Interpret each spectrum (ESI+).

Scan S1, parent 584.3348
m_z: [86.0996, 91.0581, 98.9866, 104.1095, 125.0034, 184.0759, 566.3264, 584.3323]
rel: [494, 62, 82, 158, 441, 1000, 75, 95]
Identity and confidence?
Tentatively the lipid LPC 22:6;O (C30H50NO8P, [M+H]+). RT = 2.7 min.
Peaks:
584.3323 = C30H51NO8P+ (precursor)
566.3264 = C30H49NO7P+ (H2O lost)

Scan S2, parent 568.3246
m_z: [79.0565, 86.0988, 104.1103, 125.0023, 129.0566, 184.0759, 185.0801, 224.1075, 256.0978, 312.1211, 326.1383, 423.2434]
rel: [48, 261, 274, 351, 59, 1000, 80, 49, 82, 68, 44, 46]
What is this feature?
Tentatively the lipid PC 18:1;O2 (C26H50NO10P, [M+H]+). RT = 2.8 min.
Peaks:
326.1383 = C12H25NO7P+
256.0978 = C15H14NO3+
224.1075 = C15H14NO+

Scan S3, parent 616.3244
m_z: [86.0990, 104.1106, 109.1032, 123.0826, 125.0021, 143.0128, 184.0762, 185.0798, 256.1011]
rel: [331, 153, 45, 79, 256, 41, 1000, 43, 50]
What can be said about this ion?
Best ion formula, uncertain: C30H51NO10P+. RT = 2.8 min.
Structure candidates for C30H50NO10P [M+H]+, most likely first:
0.08 CCCCCC(O)C=CC1C(=O)C=CC1CC=CCCCC(=O)OC(COC(C)=O)COP(=O)([O-])OCC[N+](C)(C)C
0.05 CCCCCC(O)C=CC1C(=O)C=CC1CC=CCCCC(=O)OCC(COP(=O)([O-])OCC[N+](C)(C)C)OC(C)=O
0.87 not listed

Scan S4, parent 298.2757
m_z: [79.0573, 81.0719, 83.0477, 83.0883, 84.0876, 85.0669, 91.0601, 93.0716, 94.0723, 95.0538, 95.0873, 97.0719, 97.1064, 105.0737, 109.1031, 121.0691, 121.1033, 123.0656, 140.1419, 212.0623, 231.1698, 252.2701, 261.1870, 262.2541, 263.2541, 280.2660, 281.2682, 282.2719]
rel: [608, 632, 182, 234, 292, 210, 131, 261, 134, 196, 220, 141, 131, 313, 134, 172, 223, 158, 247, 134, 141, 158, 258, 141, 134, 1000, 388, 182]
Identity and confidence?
Best ion formula, uncertain: C18H36NO2+. Some main peaks are unassigned, so the spectrum may be mixed. RT = 2.8 min

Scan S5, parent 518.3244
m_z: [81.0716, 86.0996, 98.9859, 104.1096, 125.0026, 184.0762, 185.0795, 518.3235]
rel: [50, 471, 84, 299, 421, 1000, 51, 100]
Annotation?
Ion C26H49NO7P+, likely [M+H]+ of C26H48NO7P; structure open. RT = 2.8 min

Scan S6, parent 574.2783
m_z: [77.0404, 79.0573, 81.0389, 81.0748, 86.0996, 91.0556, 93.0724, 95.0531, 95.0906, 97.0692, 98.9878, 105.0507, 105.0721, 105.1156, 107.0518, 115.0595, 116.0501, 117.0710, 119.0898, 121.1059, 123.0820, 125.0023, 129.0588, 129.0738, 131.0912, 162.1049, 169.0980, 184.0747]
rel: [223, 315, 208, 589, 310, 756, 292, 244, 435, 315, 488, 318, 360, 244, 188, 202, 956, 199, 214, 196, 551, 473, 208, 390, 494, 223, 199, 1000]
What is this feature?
Low-mass fragments fit 123.0820 C8H11O+, 117.0710 C9H9+, 116.0501 C8H6N+. RT = 2.8 min

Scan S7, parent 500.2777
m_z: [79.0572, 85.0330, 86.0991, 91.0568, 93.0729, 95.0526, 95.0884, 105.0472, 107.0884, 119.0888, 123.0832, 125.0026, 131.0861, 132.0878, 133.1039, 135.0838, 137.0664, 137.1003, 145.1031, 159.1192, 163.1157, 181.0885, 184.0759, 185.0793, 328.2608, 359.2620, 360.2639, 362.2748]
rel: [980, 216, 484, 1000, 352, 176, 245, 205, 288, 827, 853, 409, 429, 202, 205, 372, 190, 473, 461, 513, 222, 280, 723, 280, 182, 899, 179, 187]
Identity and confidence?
Composition C25H43NO7P+; not identified further. Some main peaks are unassigned, so the spectrum may be mixed. RT = 2.8 min

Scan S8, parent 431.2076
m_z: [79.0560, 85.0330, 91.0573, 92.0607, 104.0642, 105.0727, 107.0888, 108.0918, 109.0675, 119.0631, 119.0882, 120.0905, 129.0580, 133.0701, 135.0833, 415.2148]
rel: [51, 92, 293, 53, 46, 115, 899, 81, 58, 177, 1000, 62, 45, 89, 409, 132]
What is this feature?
Best ion formula, uncertain: C24H31O7+. A better scan would help confirm this. Some main peaks are unassigned, so the spectrum may be mixed. RT = 2.8 min

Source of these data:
Source: Mus musculus
Acquired on: maXis
Material: heart tissue
Health: uninfected control
Data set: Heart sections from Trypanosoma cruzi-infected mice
